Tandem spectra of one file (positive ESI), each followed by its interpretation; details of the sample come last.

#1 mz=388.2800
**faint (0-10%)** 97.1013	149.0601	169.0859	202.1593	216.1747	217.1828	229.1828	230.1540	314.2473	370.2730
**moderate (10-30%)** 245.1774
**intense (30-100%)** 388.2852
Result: Formula candidates: C19H38N3O5+ 0.18. tR 6.4 min.

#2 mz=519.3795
**faint (0-10%)** 122.0711	133.1012 [C10H13+]	140.1078 [C8H14NO+]	167.0931	196.1324 [C11H18NO2+]	209.1329 [C16H17+]	230.9152	246.2220 [C17H28N+]	266.1382 [C14H20NO4+]	442.3308 [C28H44NO3+ (C2H7NO2 lost)]
**moderate (10-30%)** 123.0792	264.2323 [C17H30NO+]	501.3699 [C30H49N2O4+ (H2O lost)]
**intense (30-100%)** 519.3804 [C30H51N2O5+ (precursor)]
Result: Composition C30H51N2O5+; not identified further. Estimated probability 1.00. tR 6.8 min.

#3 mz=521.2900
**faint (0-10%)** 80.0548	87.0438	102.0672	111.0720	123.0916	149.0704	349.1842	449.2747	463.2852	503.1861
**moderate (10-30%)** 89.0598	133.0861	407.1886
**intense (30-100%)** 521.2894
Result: Low-mass fragments fit 133.0861 C6H13O3+, 123.0916 C7H11N2+, 89.0598 C4H9O2+, 87.0438 C4H7O2+. tR 6.3 min.

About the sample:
Organism or sample type: Pseudo-nitzschia subpacifica
Mass spectrometer: Q-Exactive
Preparation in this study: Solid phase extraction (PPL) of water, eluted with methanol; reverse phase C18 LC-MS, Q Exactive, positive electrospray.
Sample metadata: material: culture dissolved organic matter; extract: unfiltered
Project: Pseudonitzschia Metabolomes
Tags: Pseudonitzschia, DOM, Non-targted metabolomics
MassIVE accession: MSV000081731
